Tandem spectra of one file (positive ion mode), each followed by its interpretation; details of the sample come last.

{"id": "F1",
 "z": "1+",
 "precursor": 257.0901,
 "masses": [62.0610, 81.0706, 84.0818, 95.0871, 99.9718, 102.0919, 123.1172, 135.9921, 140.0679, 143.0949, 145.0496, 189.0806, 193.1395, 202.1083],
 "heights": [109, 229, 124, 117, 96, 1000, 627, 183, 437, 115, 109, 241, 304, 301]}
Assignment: Fragments with one fitting formula: 102.0919 C5H12NO+, 81.0706 C6H9+. RT = 197 s

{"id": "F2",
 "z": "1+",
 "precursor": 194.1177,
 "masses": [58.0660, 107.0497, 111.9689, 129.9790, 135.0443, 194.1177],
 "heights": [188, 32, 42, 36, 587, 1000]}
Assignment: [M]+ of C11H16NO2; best candidate, uncertain: (4-carboxyphenyl)methyl-trimethylazanium, C[N+](C)(C)Cc1ccc(C(=O)O)cc1. Confidence 0.58. RT = 202 s.
Annotated peaks: 58.0660 C3H8N+ loss of C8H8O2; 107.0497 C7H7O+ loss of C4H9NO; 135.0443 C8H7O2+ loss of C3H9N; 194.1177 precursor
Candidates for C11H16NO2 [M]+, with the chance of each: (4-carboxyphenyl)methyl-trimethylazanium, C[N+](C)(C)Cc1ccc(C(=O)O)cc1: 0.58; (3-carboxyphenyl)methyl-trimethylazanium, C[N+](C)(C)Cc1cccc(C(=O)O)c1: 0.06; not listed: 0.36

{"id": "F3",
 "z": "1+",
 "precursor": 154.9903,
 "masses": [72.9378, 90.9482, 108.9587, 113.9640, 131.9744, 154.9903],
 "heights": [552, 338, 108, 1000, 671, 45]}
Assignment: Reads as inorganic or metal-containing ion. Confidence 0.80. RT = 197 s

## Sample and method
Source: Homo sapiens
MS platform: Q Exactive
Sample metadata: material: cerebrospinal fluid; clinical group: healthy; method: C18 reverse phase, positive mode, Q Exactive; extract: methanol-water (4:1)
Dataset: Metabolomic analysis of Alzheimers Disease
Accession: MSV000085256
